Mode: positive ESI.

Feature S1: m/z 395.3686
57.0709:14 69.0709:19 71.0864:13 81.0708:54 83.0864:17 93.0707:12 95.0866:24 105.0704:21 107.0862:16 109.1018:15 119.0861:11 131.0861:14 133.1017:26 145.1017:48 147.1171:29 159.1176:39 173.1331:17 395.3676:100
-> Fragment formulas: 145.1017 C11H13+, 81.0708 C6H9+. C29H47+; most likely C29H50O2 as [M+H-2H2O]+. No structure assigned. Likely class: Steroids and steroid derivatives. Confidence 0.86. Elutes at 476 s.

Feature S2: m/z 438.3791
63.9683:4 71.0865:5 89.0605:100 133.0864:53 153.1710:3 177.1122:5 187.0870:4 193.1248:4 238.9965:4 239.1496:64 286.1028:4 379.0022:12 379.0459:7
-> Assigned ions: 239.1496 C10H23O6+, 71.0865 C5H11+. C23H52NO6+; most likely C23H48O6 as [M+NH4]+. No structure assigned. Confidence 0.88. Elutes at 478 s.
Structure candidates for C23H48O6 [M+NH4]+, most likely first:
2-[2-[2-[2-(2-tridecoxyethoxy)ethoxy]ethoxy]ethoxy]ethanol, CCCCCCCCCCCCCOCCOCCOCCOCCOCCO: 0.13
CCCCCCCCCCCC(C)OCCOCCOCCOCCOCCO (in silico): 0.08
CCCCCCCC(CCCCC)OCCOCCOCCOCCOCCO: 0.03
something else: 0.76

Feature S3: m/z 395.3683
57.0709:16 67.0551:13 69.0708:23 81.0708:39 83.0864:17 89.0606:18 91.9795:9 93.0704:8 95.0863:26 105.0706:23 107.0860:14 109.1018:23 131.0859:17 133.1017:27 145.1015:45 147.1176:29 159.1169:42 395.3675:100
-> C29H47+; most likely C29H50O2 as [M+H-2H2O]+. No structure assigned. Confidence 0.85. Elutes at 479 s.

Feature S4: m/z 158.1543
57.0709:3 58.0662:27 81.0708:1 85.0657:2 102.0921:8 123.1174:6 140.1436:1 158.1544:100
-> Precursor loses H2O + NH3 to 123.1174, C4H8 to 102.0921. Fragments: 123.1174 C9H15+, 102.0921 C5H12NO+, 58.0662 C3H8N+, 57.0709 C4H9+. [M+H]+ of C9H19NO, probably 2,2,6,6-Tetramethyl-4-piperidinol, CC1(C)CC(O)CC(C)(C)N1. Confidence 0.77. Elutes at 480 s.
Structure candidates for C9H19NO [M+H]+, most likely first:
2,2,6,6-Tetramethyl-4-piperidinol, CC1(C)CC(O)CC(C)(C)N1: 0.77
something else: 0.23

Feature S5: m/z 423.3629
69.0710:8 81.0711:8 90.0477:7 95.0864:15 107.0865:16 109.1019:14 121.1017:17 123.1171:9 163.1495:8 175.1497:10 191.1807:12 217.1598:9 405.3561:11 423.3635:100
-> Ion formula probably C30H47O+. Confidence 0.63. Elutes at 480 s.
Structure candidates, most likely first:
Dihydroniloticin, CC(CC(O)C1OC1(C)C)C1CCC2(C)C3=CCC4C(C)(C)C(O)CCC4(C)C3CCC12C as [M+H-2H2O]+: 0.10
Ganodermadiol, CC(=CCCC(C)C1CCC2(C)C3=CCC4C(C)(CCC(O)C4(C)C)C3=CCC12C)CO as [M+H-H2O]+: 0.04
something else: 0.86

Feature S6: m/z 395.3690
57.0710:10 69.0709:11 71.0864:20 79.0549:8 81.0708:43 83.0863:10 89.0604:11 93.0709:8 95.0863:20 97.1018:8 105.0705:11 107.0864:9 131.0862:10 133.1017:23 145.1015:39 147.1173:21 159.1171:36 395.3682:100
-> Fragments: 159.1171 C12H15+, 147.1173 C11H15+, 145.1015 C11H13+, 95.0863 C7H11+, 81.0708 C6H9+, 71.0864 C5H11+. C29H47+; most likely C29H50O2 as [M+H-2H2O]+. No structure assigned. Confidence 0.85. Elutes at 481 s.

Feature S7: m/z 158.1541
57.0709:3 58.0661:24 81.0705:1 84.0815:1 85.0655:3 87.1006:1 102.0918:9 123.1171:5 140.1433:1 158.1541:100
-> Precursor loses H2O + NH3 to 123.1171, C4H8 to 102.0918. [M+H]+ of C9H19NO, probably 2,2,6,6-Tetramethyl-4-piperidinol, CC1(C)CC(O)CC(C)(C)N1. Confidence 0.77. Elutes at 482 s.
Structure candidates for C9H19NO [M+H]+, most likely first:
2,2,6,6-Tetramethyl-4-piperidinol, CC1(C)CC(O)CC(C)(C)N1: 0.77
something else: 0.23

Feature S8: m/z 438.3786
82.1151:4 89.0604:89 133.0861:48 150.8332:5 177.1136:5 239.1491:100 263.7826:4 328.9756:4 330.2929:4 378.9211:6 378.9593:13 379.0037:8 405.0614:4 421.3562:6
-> C23H52NO6+; most likely C23H48O6 as [M+NH4]+. No structure assigned. Confidence 0.87. Elutes at 482 s.
Structure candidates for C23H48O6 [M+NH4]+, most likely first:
2-[2-[2-[2-(2-tridecoxyethoxy)ethoxy]ethoxy]ethoxy]ethanol, CCCCCCCCCCCCCOCCOCCOCCOCCOCCO: 0.13
CCCCCCCCCCCC(C)OCCOCCOCCOCCOCCO (in silico): 0.08
CCCCCCCC(CCCCC)OCCOCCOCCOCCOCCO: 0.03
something else: 0.76

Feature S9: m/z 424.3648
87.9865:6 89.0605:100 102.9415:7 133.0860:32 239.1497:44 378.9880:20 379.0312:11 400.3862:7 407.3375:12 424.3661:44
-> Likely Laureth-5, CCCCCCCCCCCCOCCOCCOCCOCCOCCO or a close isomer (C22H46O6, [M+NH4]+). Likely class: Organooxygen compounds. Confidence 0.70. Elutes at 484 s.
Structure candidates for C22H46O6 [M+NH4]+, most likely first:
Laureth-5, CCCCCCCCCCCCOCCOCCOCCOCCOCCO: 0.50
CCCCCCCCCCC(C)OCCOCCOCCOCCOCCO: 0.07
CCCCCCCCC(C)CCOCCOCCOCCOCCOCCO: 0.06
something else: 0.37

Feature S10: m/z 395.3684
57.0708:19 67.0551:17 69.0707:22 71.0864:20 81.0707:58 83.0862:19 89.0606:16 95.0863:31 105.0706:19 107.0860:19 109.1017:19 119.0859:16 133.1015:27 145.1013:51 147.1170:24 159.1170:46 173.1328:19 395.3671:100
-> C29H47+; most likely C29H50O2 as [M+H-2H2O]+. No structure assigned. Confidence 0.86. Elutes at 484 s.

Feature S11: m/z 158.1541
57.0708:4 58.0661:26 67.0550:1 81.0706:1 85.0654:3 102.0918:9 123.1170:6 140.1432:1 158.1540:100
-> Precursor loses H2O + NH3 to 123.1170, C4H8 to 102.0918. Peaks explained: 123.1170 C9H15+, 102.0918 C5H12NO+, 58.0661 C3H8N+. [M+H]+ of C9H19NO, probably 2,2,6,6-Tetramethyl-4-piperidinol, CC1(C)CC(O)CC(C)(C)N1. Confidence 0.77. Elutes at 484 s.
Structure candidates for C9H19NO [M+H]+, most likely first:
2,2,6,6-Tetramethyl-4-piperidinol, CC1(C)CC(O)CC(C)(C)N1: 0.77
something else: 0.23

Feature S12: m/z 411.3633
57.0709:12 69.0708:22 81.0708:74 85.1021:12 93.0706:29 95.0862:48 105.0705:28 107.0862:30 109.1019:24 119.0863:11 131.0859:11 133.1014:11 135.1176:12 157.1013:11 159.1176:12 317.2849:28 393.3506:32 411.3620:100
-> Peaks explained: 317.2849 C22H37O+, 107.0862 C8H11+, 105.0705 C8H9+, 95.0862 C7H11+, 93.0706 C7H9+, 81.0708 C6H9+. Ion formula probably C29H47O+. Likely class: Steroids and steroid derivatives. Confidence 0.74. Elutes at 485 s.

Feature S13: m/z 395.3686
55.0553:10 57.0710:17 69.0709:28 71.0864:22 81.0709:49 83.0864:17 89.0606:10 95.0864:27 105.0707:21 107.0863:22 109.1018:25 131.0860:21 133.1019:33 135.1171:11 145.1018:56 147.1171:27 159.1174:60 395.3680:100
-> Assigned ions: 159.1174 C12H15+, 145.1018 C11H13+. C29H47+; most likely C29H50O2 as [M+H-2H2O]+. No structure assigned. Likely class: Steroids and steroid derivatives. Confidence 0.85. Elutes at 486 s.

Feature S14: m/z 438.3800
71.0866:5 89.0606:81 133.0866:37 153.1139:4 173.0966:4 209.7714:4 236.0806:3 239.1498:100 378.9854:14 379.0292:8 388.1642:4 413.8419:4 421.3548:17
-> Precursor loses NH3 to 421.3548. Assigned ions: 421.3548 C23H49O6+, 239.1498 C10H23O6+, 71.0866 C5H11+. C23H52NO6+; most likely C23H48O6 as [M+NH4]+. No structure assigned. Confidence 0.90. Elutes at 486 s.
Structure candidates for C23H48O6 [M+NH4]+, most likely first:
2-[2-[2-[2-(2-tridecoxyethoxy)ethoxy]ethoxy]ethoxy]ethanol, CCCCCCCCCCCCCOCCOCCOCCOCCOCCO: 0.15
CCCCCCCCCCCC(C)OCCOCCOCCOCCOCCO (in silico): 0.05
something else: 0.80

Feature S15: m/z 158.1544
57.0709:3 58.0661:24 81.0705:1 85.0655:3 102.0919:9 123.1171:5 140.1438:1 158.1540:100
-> Precursor loses H2O + NH3 to 123.1171, C4H8 to 102.0919. [M+H]+ of C9H19NO, probably 2,2,6,6-Tetramethyl-4-piperidinol, CC1(C)CC(O)CC(C)(C)N1. Confidence 0.77. Elutes at 487 s.
Structure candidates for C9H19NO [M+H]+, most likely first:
2,2,6,6-Tetramethyl-4-piperidinol, CC1(C)CC(O)CC(C)(C)N1: 0.77
something else: 0.23

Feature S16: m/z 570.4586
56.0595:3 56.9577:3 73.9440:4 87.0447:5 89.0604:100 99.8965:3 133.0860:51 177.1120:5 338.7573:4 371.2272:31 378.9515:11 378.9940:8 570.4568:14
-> C29H64NO9+; most likely C29H60O9 as [M+NH4]+. No structure assigned. A better scan would help confirm this. Confidence 0.84. Elutes at 487 s.
Structure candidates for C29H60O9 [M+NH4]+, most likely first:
CCCCCCCCCCCC(C)OCCOCCOCCOCCOCCOCCOCCOCCO: 0.19
CCCCCCCCCCCCCOCCOCCOCCOCCOCCOCCOCCOCCO: 0.05
something else: 0.76

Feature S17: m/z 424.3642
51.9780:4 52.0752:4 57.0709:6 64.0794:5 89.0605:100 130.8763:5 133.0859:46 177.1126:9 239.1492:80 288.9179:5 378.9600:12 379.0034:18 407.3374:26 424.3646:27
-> Main product ions: 407.3374 C22H47O6+, 239.1492 C10H23O6+, 57.0709 C4H9+. Likely Laureth-5, CCCCCCCCCCCCOCCOCCOCCOCCOCCO or a close isomer (C22H46O6, [M+NH4]+). Confidence 0.75. Elutes at 488 s.
Structure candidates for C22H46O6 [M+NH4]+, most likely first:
Laureth-5, CCCCCCCCCCCCOCCOCCOCCOCCOCCO: 0.28
CCCCCCCCCCC(C)OCCOCCOCCOCCOCCO: 0.17
CCCCCCCCCC(CC)OCCOCCOCCOCCOCCO: 0.09
CCCCCCCC(CCCC)OCCOCCOCCOCCOCCO: 0.04
something else: 0.42

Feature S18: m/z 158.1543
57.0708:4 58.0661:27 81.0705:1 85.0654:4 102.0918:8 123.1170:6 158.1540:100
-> Precursor loses H2O + NH3 to 123.1170, C4H8 to 102.0918. Fragments: 123.1170 C9H15+, 102.0918 C5H12NO+, 58.0661 C3H8N+. [M+H]+ of C9H19NO, probably 2,2,6,6-Tetramethyl-4-piperidinol, CC1(C)CC(O)CC(C)(C)N1. Confidence 0.77. Elutes at 489 s.
Structure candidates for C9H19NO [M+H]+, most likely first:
2,2,6,6-Tetramethyl-4-piperidinol, CC1(C)CC(O)CC(C)(C)N1: 0.77
something else: 0.23

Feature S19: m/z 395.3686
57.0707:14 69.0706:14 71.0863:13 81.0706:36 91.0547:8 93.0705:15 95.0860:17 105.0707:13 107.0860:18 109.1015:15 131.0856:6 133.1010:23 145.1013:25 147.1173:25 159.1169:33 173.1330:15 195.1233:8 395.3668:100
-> C29H47+; most likely C29H50O2 as [M+H-2H2O]+. No structure assigned. Confidence 0.85. Elutes at 489 s.

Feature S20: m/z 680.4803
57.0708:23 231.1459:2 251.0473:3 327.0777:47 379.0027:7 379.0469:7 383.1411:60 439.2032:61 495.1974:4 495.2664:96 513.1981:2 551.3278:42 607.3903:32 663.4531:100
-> Ion formula probably C42H67NO4P+. A better scan would help confirm this. Elutes at 489 s.

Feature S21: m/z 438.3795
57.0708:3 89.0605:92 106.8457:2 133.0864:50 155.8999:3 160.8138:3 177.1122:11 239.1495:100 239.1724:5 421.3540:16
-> Precursor loses NH3 to 421.3540. C23H52NO6+; most likely C23H48O6 as [M+NH4]+. No structure assigned. Likely class: Organooxygen compounds. Confidence 0.88. Elutes at 490 s.
Structure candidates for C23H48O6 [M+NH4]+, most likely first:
2-[2-[2-[2-(2-tridecoxyethoxy)ethoxy]ethoxy]ethoxy]ethanol, CCCCCCCCCCCCCOCCOCCOCCOCCOCCO: 0.13
CCCCCCCCCCCC(C)OCCOCCOCCOCCOCCO (in silico): 0.08
CCCCCCCC(CCCCC)OCCOCCOCCOCCOCCO: 0.03
something else: 0.76

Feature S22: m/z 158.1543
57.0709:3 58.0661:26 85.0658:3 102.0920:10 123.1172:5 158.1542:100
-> Precursor loses H2O + NH3 to 123.1172, C4H8 to 102.0920. [M+H]+ of C9H19NO, probably 2,2,6,6-Tetramethyl-4-piperidinol, CC1(C)CC(O)CC(C)(C)N1. Confidence 0.77. Elutes at 492 s.
Structure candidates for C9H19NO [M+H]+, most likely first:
2,2,6,6-Tetramethyl-4-piperidinol, CC1(C)CC(O)CC(C)(C)N1: 0.77
something else: 0.23

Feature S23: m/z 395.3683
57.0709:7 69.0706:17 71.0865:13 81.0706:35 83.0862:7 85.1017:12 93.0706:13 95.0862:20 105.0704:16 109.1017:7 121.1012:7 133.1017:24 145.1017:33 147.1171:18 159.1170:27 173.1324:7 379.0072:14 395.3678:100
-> Main product ions: 145.1017 C11H13+, 81.0706 C6H9+. C29H47+; most likely C29H50O2 as [M+H-2H2O]+. No structure assigned. Likely class: Steroids and steroid derivatives. Confidence 0.84. Elutes at 492 s.

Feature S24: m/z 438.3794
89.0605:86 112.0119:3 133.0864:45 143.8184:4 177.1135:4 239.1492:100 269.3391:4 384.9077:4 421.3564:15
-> C23H52NO6+; most likely C23H48O6 as [M+NH4]+. No structure assigned. Likely class: Organooxygen compounds. Confidence 0.88. Elutes at 493 s.
Structure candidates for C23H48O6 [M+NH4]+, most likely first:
2-[2-[2-[2-(2-tridecoxyethoxy)ethoxy]ethoxy]ethoxy]ethanol, CCCCCCCCCCCCCOCCOCCOCCOCCOCCO: 0.13
CCCCCCCCCCCC(C)OCCOCCOCCOCCOCCO (in silico): 0.08
CCCCCCCC(CCCCC)OCCOCCOCCOCCOCCO: 0.03
something else: 0.76

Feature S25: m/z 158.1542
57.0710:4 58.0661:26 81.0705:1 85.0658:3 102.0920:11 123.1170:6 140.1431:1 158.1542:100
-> Precursor loses H2O + NH3 to 123.1170, C4H8 to 102.0920. [M+H]+ of C9H19NO, probably 2,2,6,6-Tetramethyl-4-piperidinol, CC1(C)CC(O)CC(C)(C)N1. Confidence 0.77. Elutes at 494 s.
Structure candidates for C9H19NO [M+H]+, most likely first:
2,2,6,6-Tetramethyl-4-piperidinol, CC1(C)CC(O)CC(C)(C)N1: 0.77
something else: 0.23

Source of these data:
Sample origin: Ficus racemosa
MS platform: Q Exactive
Study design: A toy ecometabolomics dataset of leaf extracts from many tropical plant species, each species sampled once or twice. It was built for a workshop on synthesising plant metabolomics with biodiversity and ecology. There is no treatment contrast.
Material: leaves
Method: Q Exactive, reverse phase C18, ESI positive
Extract: ethyl acetate (100%)
Study: sdiv ecometabolomics toydataset
MassIVE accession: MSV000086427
